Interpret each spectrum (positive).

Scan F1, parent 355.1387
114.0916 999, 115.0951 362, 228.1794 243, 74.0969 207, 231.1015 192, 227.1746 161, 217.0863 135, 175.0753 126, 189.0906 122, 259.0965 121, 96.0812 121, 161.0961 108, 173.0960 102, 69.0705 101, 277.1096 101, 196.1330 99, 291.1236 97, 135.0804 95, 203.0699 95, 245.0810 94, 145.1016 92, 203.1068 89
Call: The ion is C17H23O8+. This scan alone may not settle the call. Retention time: 3.9 min.

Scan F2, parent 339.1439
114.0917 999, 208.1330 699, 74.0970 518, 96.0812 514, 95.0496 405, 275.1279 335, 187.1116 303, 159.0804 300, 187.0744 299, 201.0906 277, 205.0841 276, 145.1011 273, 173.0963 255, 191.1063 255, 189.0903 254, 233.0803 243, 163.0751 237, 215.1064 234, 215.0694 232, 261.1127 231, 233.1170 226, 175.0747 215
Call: C17H23O7+; most likely C17H22O7 as [M+H]+. No structure assigned. Retention time: 3.9 min.
Peak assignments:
- 95.0496 = C6H7O+
- 145.1011 = C11H13+
- 159.0804 = C11H11O+
- 163.0751 = C10H11O2+
- 173.0963 = C12H13O+
- 187.1116 = C13H15O+
- 191.1063 = C12H15O2+
- 201.0906 = C13H13O2+
- 215.1064 = C14H15O2+
- 233.1170 = C14H17O3+
- 261.1127 = C15H17O4+ (C2H6O3 lost)
- 275.1279 = C16H19O4+ (CH2O2 + H2O lost)

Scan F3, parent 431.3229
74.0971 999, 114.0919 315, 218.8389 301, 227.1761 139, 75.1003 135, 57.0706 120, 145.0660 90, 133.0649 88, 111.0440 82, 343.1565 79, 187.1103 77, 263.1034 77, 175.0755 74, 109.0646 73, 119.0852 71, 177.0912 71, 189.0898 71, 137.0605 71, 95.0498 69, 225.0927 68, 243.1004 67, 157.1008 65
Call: By mass alone: 137.0605 C8H9O2+, 133.0649 C9H9O+, 114.0919 C6H12NO+, 111.0440 C6H7O2+, 95.0498 C6H7O+, 74.0971 C4H12N+. No confident formula. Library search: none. Retention time: 3.9 min.

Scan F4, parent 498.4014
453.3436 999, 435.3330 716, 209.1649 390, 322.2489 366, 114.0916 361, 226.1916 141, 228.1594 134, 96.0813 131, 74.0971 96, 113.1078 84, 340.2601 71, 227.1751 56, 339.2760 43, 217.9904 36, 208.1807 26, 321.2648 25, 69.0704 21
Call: By mass alone: 114.0916 C6H12NO+, 113.1078 C6H13N2+, 96.0813 C6H10N+, 74.0971 C4H12N+. Ranked ion formulas (unconfirmed): C26H52N5O4+ (91% of fragment height). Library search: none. Retention time: 3.8 min.

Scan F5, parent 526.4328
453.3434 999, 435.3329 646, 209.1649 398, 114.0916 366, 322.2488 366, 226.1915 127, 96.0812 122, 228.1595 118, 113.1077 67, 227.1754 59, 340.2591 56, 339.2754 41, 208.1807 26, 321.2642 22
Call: By mass alone: 114.0916 C6H12NO+, 113.1077 C6H13N2+, 96.0812 C6H10N+. No confident formula. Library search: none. Retention time: 3.8 min.

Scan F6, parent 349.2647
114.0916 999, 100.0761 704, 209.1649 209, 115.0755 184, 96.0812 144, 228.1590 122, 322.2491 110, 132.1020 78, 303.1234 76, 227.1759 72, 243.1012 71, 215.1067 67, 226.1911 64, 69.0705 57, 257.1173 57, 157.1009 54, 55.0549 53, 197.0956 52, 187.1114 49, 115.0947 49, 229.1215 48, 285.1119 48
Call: By mass alone: 132.1020 C6H14NO2+, 115.0755 C6H11O2+, 114.0916 C6H12NO+, 100.0761 C5H10NO+, 96.0812 C6H10N+, 69.0705 C5H9+. No confident formula. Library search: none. Retention time: 4.0 min.

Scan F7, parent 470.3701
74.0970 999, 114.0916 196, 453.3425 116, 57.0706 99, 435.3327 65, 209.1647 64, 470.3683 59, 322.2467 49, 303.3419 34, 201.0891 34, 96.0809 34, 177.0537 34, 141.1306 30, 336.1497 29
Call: C24H48N5O4+; most likely C24H47N5O4 as [M+H]+. No structure assigned. This scan alone may not settle the call. Retention time: 3.8 min.
Possible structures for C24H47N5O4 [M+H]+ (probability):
- NCCCCCC(=O)NCCCCCC(=O)NCCCCCC(=O)NCCCCCC(N)=O (in silico) (0.11)
- other (0.89)
Peak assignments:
- 57.0706 = C4H9+
- 74.0970 = C4H12N+
- 114.0916 = C6H12NO+
- 209.1647 = C12H21N2O+
- 322.2467 = C13H32N5O4+
- 470.3683 = precursor

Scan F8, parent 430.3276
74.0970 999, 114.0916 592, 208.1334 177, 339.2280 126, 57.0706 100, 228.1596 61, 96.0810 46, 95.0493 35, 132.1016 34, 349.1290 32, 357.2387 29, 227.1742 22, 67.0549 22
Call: By mass alone: 114.0916 C6H12NO+, 74.0970 C4H12N+. Ranked ion formulas (unconfirmed): C22H44N3O5+ (68% of fragment height). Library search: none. Retention time: 3.9 min.

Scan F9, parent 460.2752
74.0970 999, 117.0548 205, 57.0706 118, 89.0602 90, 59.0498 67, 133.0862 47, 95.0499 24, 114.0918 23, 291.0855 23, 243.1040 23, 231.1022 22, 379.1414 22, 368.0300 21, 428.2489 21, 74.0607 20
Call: Ion formula probably C19H42NO11+. Retention time: 3.8 min.
Peak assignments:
- 57.0706 = C4H9+
- 59.0498 = C3H7O+
- 89.0602 = C4H9O2+
- 117.0548 = C5H9O3+
- 133.0862 = C6H13O3+

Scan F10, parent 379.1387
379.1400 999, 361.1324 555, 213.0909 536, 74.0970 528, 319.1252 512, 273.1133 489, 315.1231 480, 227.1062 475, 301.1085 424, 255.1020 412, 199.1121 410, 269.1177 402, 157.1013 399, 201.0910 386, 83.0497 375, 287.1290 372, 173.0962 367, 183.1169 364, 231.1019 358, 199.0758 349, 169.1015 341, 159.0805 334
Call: C19H23O8+; most likely C19H22O8 as [M+H]+. No structure assigned. Retention time: 3.8 min.
Peak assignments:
- 83.0497 = C5H7O+
- 157.1013 = C12H13+
- 159.0805 = C11H11O+
- 169.1015 = C13H13+
- 173.0962 = C12H13O+
- 183.1169 = C14H15+
- 199.0758 = C13H11O2+
- 199.1121 = C14H15O+
- 201.0910 = C13H13O2+
- 213.0909 = C14H13O2+
- 231.1019 = C14H15O3+
- 255.1020 = C16H15O3+
- 269.1177 = C17H17O3+
- 273.1133 = C16H17O4+
- 287.1290 = C17H19O4+ (C2H4O4 lost)
- 301.1085 = C17H17O5+ (C2H6O3 lost)
- 315.1231 = C18H19O5+ (CH2O2 + H2O lost)
- 379.1400 = precursor

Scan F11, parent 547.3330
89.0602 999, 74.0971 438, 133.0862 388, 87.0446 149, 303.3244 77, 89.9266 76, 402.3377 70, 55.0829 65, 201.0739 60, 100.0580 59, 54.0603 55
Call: Tentatively dodecaethylene glycol, OCCOCCOCCOCCOCCOCCOCCOCCOCCOCCOCCOCCO (C24H50O13, [M+H]+). Retention time: 3.7 min.
Possible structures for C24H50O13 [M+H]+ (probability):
- dodecaethylene glycol, OCCOCCOCCOCCOCCOCCOCCOCCOCCOCCOCCOCCO (0.61)
- other (0.39)
Peak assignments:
- 87.0446 = C4H7O2+
- 89.0602 = C4H9O2+
- 133.0862 = C6H13O3+

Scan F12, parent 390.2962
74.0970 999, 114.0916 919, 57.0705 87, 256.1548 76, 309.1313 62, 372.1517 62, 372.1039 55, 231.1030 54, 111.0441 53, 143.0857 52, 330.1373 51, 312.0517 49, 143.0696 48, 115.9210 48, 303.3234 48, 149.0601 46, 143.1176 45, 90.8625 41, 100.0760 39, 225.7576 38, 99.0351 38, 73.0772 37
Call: Ion formula probably C19H40N3O5+. Another ion of the same compound would help confirm this. Retention time: 3.8 min.
Peak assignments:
- 57.0705 = C4H9+
- 74.0970 = C4H12N+
- 111.0441 = C6H7O2+
- 114.0916 = C6H12NO+
- 143.0857 = C11H11+
- 143.1176 = C7H15N2O+
- 149.0601 = C9H9O2+

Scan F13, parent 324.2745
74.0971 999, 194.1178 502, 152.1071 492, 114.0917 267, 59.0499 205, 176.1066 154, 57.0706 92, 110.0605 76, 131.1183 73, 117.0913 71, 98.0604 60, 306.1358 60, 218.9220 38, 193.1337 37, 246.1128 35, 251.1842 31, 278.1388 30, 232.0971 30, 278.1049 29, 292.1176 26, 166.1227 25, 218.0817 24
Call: Ion formula probably C16H38NO5+. Retention time: 3.7 min.
Peak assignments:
- 57.0706 = C4H9+
- 59.0499 = C3H7O+
- 117.0913 = C6H13O2+
- 152.1071 = C9H14NO+

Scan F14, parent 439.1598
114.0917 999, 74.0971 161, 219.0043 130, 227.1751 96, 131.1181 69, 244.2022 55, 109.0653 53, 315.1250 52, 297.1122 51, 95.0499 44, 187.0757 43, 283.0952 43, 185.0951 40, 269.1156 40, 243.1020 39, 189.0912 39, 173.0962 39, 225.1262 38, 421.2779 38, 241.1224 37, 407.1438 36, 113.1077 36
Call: Ion formula probably C21H27O10+. This scan alone may not settle the call. Much of the strong signal is not assigned to this ion. Retention time: 3.8 min.

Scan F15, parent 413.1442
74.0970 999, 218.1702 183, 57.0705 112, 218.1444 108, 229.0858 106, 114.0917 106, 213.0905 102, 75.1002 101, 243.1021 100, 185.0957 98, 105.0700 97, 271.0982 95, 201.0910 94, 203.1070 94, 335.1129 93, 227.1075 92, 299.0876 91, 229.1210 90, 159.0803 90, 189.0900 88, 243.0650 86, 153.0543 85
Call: The ion is C19H25O10+. This scan alone may not settle the call. Much of the strong signal is not assigned to this ion. Retention time: 3.9 min.

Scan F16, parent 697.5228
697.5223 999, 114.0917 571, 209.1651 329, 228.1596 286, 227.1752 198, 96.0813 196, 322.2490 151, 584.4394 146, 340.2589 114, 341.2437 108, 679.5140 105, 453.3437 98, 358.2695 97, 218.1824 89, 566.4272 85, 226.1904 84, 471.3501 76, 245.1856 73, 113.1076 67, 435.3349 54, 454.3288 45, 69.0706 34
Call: Likely NCCCCCC(=O)NCCCCCC(=O)NCCCCCC(=O)NCCCCCC(=O)NCCCCCC(=O)NCCCCCC(=O)O (C36H68N6O7, [M+H]+). Retention time: 3.8 min.
Possible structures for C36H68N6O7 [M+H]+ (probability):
- NCCCCCC(=O)NCCCCCC(=O)NCCCCCC(=O)NCCCCCC(=O)NCCCCCC(=O)NCCCCCC(=O)O (0.78)
- other (0.22)
Peak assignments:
- 69.0706 = C5H9+
- 96.0813 = C6H10N+
- 113.1076 = C6H13N2+
- 114.0917 = C6H12NO+ (piece *C(=O)CCCCCN)
- 209.1651 = C12H21N2O+
- 227.1752 = C12H23N2O2+ (piece *C(=O)CCCCCNC(=O)CCCCCN)
- 228.1596 = C12H22NO3+ (piece *CCCCCC(=O)NCCCCCC(=O)O)
- 322.2490 = C18H32N3O2+
- 340.2589 = C16H32N6O2+•
- 341.2437 = C18H33N2O4+ (piece *CCCCCC(=O)NCCCCCC(=O)NCCCCCC(=O)O)
- 435.3349 = C24H43N4O3+
- 453.3437 = C24H45N4O4+ (piece *C(=O)CCCCCNC(=O)CCCCCNC(=O)CCCCCNC(=O)CCCCCN)
- 454.3288 = C24H44N3O5+ (piece *CCCCCC(=O)NCCCCCC(=O)NCCCCCC(=O)NCCCCCC(=O)O)
- 471.3501 = C19H47N6O7+
- 584.4394 = C30H58N5O6+
- 679.5140 = C36H67N6O6+ (H2O lost)
- 697.5223 = precursor

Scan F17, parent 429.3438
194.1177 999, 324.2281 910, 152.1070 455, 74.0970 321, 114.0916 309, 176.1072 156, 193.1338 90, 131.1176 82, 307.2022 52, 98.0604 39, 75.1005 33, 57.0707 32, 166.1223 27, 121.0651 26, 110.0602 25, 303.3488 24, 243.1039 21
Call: By mass alone: 152.1070 C9H14NO+, 114.0916 C6H12NO+, 74.0970 C4H12N+. No confident formula. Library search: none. Retention time: 3.8 min.

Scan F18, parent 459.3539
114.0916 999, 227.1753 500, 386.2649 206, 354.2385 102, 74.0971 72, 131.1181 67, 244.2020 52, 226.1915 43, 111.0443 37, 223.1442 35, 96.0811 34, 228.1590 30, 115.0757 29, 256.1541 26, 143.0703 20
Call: By mass alone: 131.1181 C6H15N2O+, 114.0916 C6H12NO+, 74.0971 C4H12N+. No confident formula. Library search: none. Retention time: 3.9 min.

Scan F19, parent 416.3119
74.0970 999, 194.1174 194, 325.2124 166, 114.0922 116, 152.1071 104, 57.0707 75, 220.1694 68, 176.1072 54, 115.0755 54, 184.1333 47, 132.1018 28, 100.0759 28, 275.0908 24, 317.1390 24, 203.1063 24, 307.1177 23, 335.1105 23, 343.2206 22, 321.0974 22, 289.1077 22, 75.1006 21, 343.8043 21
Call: By mass alone: 152.1071 C9H14NO+, 115.0755 C6H11O2+, 74.0970 C4H12N+. Ranked ion formulas (unconfirmed): C21H42N3O5+ (47% of fragment height). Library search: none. Retention time: 4.0 min.

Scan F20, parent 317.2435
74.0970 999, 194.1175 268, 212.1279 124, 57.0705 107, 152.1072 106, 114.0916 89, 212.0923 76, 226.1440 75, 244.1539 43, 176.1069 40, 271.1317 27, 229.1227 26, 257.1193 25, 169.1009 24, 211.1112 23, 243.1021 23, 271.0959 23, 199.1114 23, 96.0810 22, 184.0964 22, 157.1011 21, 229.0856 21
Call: By mass alone: 114.0916 C6H12NO+, 74.0970 C4H12N+. Ranked ion formulas (unconfirmed): C16H33N2O4+ (33% of fragment height). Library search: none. Retention time: 3.9 min.

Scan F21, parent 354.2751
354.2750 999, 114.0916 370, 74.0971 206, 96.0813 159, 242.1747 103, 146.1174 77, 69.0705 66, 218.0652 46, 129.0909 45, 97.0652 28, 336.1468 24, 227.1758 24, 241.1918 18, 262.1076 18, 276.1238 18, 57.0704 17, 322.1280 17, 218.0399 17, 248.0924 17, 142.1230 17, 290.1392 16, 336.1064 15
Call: Ion formula probably C19H36N3O3+. Retention time: 3.9 min.
Peak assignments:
- 57.0704 = C4H9+
- 69.0705 = C5H9+
- 74.0971 = C4H12N+
- 96.0813 = C6H10N+
- 97.0652 = C6H9O+
- 114.0916 = C6H12NO+
- 129.0909 = C7H13O2+
- 142.1230 = C8H16NO+
- 146.1174 = C7H16NO2+
- 227.1758 = C12H23N2O2+
- 241.1918 = C13H25N2O2+
- 354.2750 = precursor

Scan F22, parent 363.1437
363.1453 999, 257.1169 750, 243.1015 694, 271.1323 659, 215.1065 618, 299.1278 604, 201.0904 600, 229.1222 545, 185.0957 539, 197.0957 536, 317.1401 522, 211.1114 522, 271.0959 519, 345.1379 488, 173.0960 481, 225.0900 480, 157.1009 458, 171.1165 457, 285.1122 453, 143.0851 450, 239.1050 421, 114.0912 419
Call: C19H23O7+; most likely C19H22O7 as [M+H]+. No structure assigned. Retention time: 3.9 min.
Possible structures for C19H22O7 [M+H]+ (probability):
- Nagilactone C, CC(C)c1oc(=O)cc2c1C(O)C1OC(=O)C3(C)C(O)C4OC4C2(C)C13 (0.14)
- other (0.86)
Peak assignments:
- 143.0851 = C11H11+
- 157.1009 = C12H13+
- 171.1165 = C13H15+
- 173.0960 = C12H13O+
- 185.0957 = C13H13O+
- 197.0957 = C14H13O+
- 211.1114 = C15H15O+
- 215.1065 = C14H15O2+
- 229.1222 = C15H17O2+
- 243.1015 = C15H15O3+
- 285.1122 = C17H17O4+ (C2H6O3 lost)
- 299.1278 = C18H19O4+ (CH2O2 + H2O lost)
- 317.1401 = C18H21O5+ (CH2O2 lost)
- 363.1453 = precursor

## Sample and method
Source given for the study: environmental samples
MS platform: Q Exactive
Setting: CTD cast seawater
Method: LC-MS/MS positive mode, Q Exactive
Material: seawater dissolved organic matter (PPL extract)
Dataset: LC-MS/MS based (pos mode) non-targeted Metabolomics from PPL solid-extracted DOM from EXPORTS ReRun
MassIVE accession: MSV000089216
